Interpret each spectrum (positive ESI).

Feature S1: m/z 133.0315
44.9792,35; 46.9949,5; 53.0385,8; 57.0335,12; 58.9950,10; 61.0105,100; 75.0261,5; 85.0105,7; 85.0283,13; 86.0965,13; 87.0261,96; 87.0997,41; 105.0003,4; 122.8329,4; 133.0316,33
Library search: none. No confident formula. Neutral losses: CH2O2 to 87.0261. Small ions: 85.0283 C4H5O2+, 57.0335 C3H5O+, 53.0385 C4H5+. The spectrum may be mixed. Retention time: 635 s. CE 50.

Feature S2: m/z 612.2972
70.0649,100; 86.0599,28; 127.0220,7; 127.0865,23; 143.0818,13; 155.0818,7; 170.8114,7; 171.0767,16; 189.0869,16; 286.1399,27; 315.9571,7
Fragment formulas: 127.0865 C6H11N2O+, 86.0599 C4H8NO+, 70.0649 C4H8N+. Ion formula probably C26H42N7O10+. Retention time: 635 s. CE 50.

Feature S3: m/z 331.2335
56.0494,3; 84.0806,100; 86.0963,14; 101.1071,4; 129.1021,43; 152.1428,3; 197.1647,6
Peaks explained: 129.1021 C6H13N2O+, 86.0963 C5H12N+, 84.0806 C5H10N+. Tentatively Lys-Ala-Leu, CC(C)CC(NC(=O)C(C)NC(=O)C(N)CCCCN)C(=O)O or a related isomer (C15H30N4O4, [M+H]+). Retention time: 635 s. CE 50.
Chance of each structure for C15H30N4O4 [M+H]+: Lys-Ala-Ile, CCC(C)C(NC(=O)C(C)NC(=O)C(N)CCCCN)C(=O)O (30%); Lys-Ala-Leu, CC(C)CC(NC(=O)C(C)NC(=O)C(N)CCCCN)C(=O)O (12%); Lys-Ile-Ala, CCC(C)C(NC(=O)C(N)CCCCN)C(=O)NC(C)C(=O)O (5%); not listed (53%)

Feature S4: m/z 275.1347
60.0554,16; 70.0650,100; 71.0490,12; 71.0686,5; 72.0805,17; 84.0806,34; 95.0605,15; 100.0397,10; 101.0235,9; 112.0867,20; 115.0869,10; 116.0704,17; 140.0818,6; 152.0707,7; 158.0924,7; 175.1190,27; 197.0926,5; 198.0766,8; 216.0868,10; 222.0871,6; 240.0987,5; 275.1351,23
Assigned ions: 175.1190 C6H15N4O2+, 84.0806 C5H10N+, 70.0650 C4H8N+. Tentatively 5-carbamimidamido-2-(3-carboxypropanoylamino)pentanoic acid, NC(N)=NCCCC(NC(=O)CCC(=O)O)C(=O)O or a related isomer (C10H18N4O5, [M+H]+). Retention time: 636 s. CE 50.

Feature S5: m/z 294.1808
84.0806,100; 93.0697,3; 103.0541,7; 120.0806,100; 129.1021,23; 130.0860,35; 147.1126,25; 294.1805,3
Assigned ions: 147.1126 C6H15N2O2+, 130.0860 C6H12NO2+, 129.1021 C6H13N2O+, 120.0806 C8H10N+, 103.0541 C8H7+, 84.0806 C5H10N+. Likely phenylalanyllysine, NCCCCC(NC(=O)C(N)Cc1ccccc1)C(=O)O or a close isomer (C15H23N3O3, [M+H]+). Likely class: Carboxylic acids and derivatives. Retention time: 636 s. CE 50.
Chance of each structure for C15H23N3O3 [M+H]+: phenylalanyllysine, NCCCCC(NC(=O)C(N)Cc1ccccc1)C(=O)O (75%); Lysylphenylalanine, NCCCCC(N)C(=O)NC(Cc1ccccc1)C(=O)O (3%); not listed (22%)

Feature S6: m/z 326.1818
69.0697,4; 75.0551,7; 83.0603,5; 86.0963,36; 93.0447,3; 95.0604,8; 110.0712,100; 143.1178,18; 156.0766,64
Fragment formulas: 156.0766 C6H10N3O2+, 110.0712 C5H8N3+. Tentatively CCC(C)C(NC(=O)CN)C(=O)NC(Cc1cnc[nH]1)C(=O)O or a related isomer (C14H23N5O4, [M+H]+). Likely class: Polypeptides. Retention time: 636 s. CE 50.
Chance of each structure for C14H23N5O4 [M+H]+: CCC(C)C(NC(=O)CN)C(=O)NC(Cc1cnc[nH]1)C(=O)O (38%); CC(C)CC(NC(=O)CN)C(=O)NC(Cc1cnc[nH]1)C(=O)O (5%); not listed (57%)

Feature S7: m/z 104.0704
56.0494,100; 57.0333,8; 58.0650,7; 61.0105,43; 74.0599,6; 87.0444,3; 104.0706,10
Peaks explained: 57.0333 C3H5O+, 56.0494 C3H6N+. C4H10NO2+; most likely C4H9NO2 as [M+H]+. No structure assigned. Retention time: 636 s. CE 50.
Chance of each structure for C4H9NO2 [M+H]+: (3-aminooxetan-3-yl)methanol, NC1(CO)COC1 (11%); not listed (89%)

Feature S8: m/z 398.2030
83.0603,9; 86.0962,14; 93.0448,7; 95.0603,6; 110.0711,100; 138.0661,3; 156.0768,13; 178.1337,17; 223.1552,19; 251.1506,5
Main product ions: 223.1552 C11H19N4O+, 178.1337 C10H16N3+, 156.0768 C6H10N3O2+, 110.0711 C5H8N3+, 86.0962 C5H12N+, 83.0603 C4H7N2+. Tentatively CCC(C)C(NC(=O)C(N)Cc1cnc[nH]1)C(=O)NC(CCC(=O)O)C(=O)O or a related isomer (C17H27N5O6, [M+H]+). Retention time: 636 s. CE 50.
Chance of each structure for C17H27N5O6 [M+H]+: CCC(C)C(NC(=O)C(N)Cc1cnc[nH]1)C(=O)NC(CCC(=O)O)C(=O)O (40%); CC(C)CC(NC(=O)C(N)Cc1cnc[nH]1)C(=O)NC(CCC(=O)O)C(=O)O (8%); not listed (52%)

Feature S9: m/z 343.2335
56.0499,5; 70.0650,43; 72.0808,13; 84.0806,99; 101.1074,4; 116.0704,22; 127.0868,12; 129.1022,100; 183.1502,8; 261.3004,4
Assigned ions: 129.1022 C6H13N2O+, 84.0806 C5H10N+, 70.0650 C4H8N+. Tentatively Lys-Val-Pro, CC(C)C(NC(=O)C(N)CCCCN)C(=O)N1CCCC1C(=O)O or a related isomer (C16H30N4O4, [M+H]+). Retention time: 637 s. CE 50.
Chance of each structure for C16H30N4O4 [M+H]+: Lys-Val-Pro, CC(C)C(NC(=O)C(N)CCCCN)C(=O)N1CCCC1C(=O)O (38%); Val-Lys-Pro, CC(C)C(N)C(=O)NC(CCCCN)C(=O)N1CCCC1C(=O)O (3%); not listed (59%)

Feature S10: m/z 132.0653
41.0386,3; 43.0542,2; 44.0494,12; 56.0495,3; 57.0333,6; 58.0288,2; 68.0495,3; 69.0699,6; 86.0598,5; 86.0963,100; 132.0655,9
Assigned ions: 86.0598 C4H8NO+, 57.0333 C3H5O+, 44.0494 C2H6N+. The ion is C5H10NO3+. Some main peaks are unassigned, so the spectrum may be mixed. The spectrum may be mixed. Retention time: 637 s. CE 50.

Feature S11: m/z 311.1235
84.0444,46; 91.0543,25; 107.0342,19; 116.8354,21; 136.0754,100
Peaks explained: 136.0754 C8H10NO+, 107.0342 C3H7O4+, 91.0543 C7H7+, 84.0444 C4H6NO+. Tentatively tyrosylglutamic acid, NC(Cc1ccc(O)cc1)C(=O)NC(CCC(=O)O)C(=O)O or a related isomer (C14H18N2O6, [M+H]+). Retention time: 637 s. CE 50.
Chance of each structure for C14H18N2O6 [M+H]+: tyrosylglutamic acid, NC(Cc1ccc(O)cc1)C(=O)NC(CCC(=O)O)C(=O)O (23%); Glutamyltyrosine, NC(CCC(=O)NC(Cc1ccc(O)cc1)C(=O)O)C(=O)O (5%); alpha-Glutamyl-Tyrosine, NC(CCC(=O)O)C(=O)NC(Cc1ccc(O)cc1)C(=O)O (4%); not listed (68%)

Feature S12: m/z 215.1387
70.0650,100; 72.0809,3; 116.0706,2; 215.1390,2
Likely H-Pro-Val-OH, CC(C)C(NC(=O)C1CCCN1)C(=O)O or a close isomer (C10H18N2O3, [M+H]+). Retention time: 637 s. CE 50.
Chance of each structure for C10H18N2O3 [M+H]+: H-Pro-Val-OH, CC(C)C(NC(=O)C1CCCN1)C(=O)O (78%); not listed (22%)

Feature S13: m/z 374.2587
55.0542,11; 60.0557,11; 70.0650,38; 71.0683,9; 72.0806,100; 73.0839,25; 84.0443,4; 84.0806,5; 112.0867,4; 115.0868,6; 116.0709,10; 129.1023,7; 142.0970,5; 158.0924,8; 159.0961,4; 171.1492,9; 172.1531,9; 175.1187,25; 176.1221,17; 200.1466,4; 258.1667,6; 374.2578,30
Ion formula probably C16H33N6O4+. What was isolated is the M+1 isotope of that ion. Retention time: 637 s. CE 50.

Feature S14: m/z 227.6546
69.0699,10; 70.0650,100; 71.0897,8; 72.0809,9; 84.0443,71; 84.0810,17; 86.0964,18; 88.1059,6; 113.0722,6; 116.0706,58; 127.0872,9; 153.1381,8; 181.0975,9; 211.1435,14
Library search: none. No confident formula. Retention time: 637 s. CE 50.

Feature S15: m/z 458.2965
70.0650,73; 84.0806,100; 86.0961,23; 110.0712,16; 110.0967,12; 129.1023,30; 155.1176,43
Peaks explained: 84.0806 C5H10N+, 70.0650 C4H8N+. Ion formula probably C21H40N5O6+. Retention time: 637 s. CE 50.

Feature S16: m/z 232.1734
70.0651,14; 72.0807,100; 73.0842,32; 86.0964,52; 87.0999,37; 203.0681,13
Tentatively ValylIsoleucine, CCC(C)C(NC(=O)C(N)C(C)C)C(=O)O or a related isomer (C11H22N2O3, [M+H]+). Likely class: Carboxylic acids and derivatives. What was isolated is the M+1 isotope of that ion. Retention time: 638 s. CE 50.

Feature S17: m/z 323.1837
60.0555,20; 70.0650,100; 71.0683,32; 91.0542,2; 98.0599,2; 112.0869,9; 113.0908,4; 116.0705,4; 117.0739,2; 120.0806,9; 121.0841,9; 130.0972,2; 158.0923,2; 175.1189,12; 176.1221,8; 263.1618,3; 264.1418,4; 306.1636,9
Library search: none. No confident formula. Small ions: 120.0806 C8H10N+, 112.0869 C5H10N3+, 70.0650 C4H8N+. The spectrum may be mixed. Retention time: 638 s. CE 50.

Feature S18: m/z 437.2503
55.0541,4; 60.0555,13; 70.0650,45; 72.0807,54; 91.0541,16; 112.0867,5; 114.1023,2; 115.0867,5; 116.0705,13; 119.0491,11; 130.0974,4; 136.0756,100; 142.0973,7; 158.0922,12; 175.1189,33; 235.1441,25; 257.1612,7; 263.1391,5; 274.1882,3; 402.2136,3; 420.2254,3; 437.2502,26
Fragment formulas: 136.0756 C8H10NO+, 72.0807 C4H10N+, 70.0650 C4H8N+. Tentatively Tyr-Val-Arg, CC(C)C(NC(=O)C(N)Cc1ccc(O)cc1)C(=O)NC(CCCN=C(N)N)C(=O)O or a related isomer (C20H32N6O5, [M+H]+). Retention time: 638 s. CE 50.
Chance of each structure for C20H32N6O5 [M+H]+: Tyr-Val-Arg, CC(C)C(NC(=O)C(N)Cc1ccc(O)cc1)C(=O)NC(CCCN=C(N)N)C(=O)O (24%); not listed (76%)

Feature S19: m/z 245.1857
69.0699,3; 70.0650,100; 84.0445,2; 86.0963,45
C12H25N2O3+; most likely C12H24N2O3 as [M+H]+. No structure assigned. A better scan would help confirm this. The spectrum may be mixed. Retention time: 638 s. CE 50.

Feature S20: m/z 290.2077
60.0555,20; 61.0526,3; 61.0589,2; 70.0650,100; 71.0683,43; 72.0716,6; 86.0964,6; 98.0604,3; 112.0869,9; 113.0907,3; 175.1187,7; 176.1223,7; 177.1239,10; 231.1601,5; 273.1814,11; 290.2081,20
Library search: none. No confident formula. Neutral losses: NH3 to 273.1814. Small ions: 112.0869 C5H10N3+, 86.0964 C5H12N+, 70.0650 C4H8N+. Retention time: 638 s. CE 50.

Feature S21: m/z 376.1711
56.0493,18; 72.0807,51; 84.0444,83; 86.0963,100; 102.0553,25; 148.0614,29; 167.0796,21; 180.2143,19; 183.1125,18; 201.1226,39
Peaks explained: 86.0963 C5H12N+, 84.0444 C4H6NO+, 72.0807 C4H10N+. Tentatively Asp-Leu-Glu, CC(C)CC(NC(=O)C(N)CC(=O)O)C(=O)NC(CCC(=O)O)C(=O)O or a related isomer (C15H25N3O8, [M+H]+). Likely class: Polypeptides. Retention time: 639 s. CE 50.
Chance of each structure for C15H25N3O8 [M+H]+: Leu-Asp-Glu, CC(C)CC(N)C(=O)NC(CC(=O)O)C(=O)NC(CCC(=O)O)C(=O)O (14%); Leu-Glu-Asp, CC(C)CC(N)C(=O)NC(CCC(=O)O)C(=O)NC(CC(=O)O)C(=O)O (4%); Asp-Leu-Glu, CC(C)CC(NC(=O)C(N)CC(=O)O)C(=O)NC(CCC(=O)O)C(=O)O (4%); not listed (78%)

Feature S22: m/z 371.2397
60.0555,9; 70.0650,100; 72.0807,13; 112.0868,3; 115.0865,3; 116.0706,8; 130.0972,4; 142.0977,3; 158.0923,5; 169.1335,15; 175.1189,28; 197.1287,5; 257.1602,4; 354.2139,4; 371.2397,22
Fragment formulas: 175.1189 C6H15N4O2+, 169.1335 C9H17N2O+, 158.0923 C6H12N3O2+, 116.0706 C5H10NO2+, 72.0807 C4H10N+, 70.0650 C4H8N+. Tentatively prolylvalylarginine, CC(C)C(NC(=O)C1CCCN1)C(=O)NC(CCCN=C(N)N)C(=O)O or a related isomer (C16H30N6O4, [M+H]+). Retention time: 639 s. CE 50.
Chance of each structure for C16H30N6O4 [M+H]+: prolylvalylarginine, CC(C)C(NC(=O)C1CCCN1)C(=O)NC(CCCN=C(N)N)C(=O)O (66%); not listed (34%)

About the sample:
Source: Escherichia coli
Mass spectrometer: Thermo Orbitrap Exploris 240
Sample: strain: clinical isolate; material: culture supernatant; treatment: untreated growth control; time: 4 h
Dataset: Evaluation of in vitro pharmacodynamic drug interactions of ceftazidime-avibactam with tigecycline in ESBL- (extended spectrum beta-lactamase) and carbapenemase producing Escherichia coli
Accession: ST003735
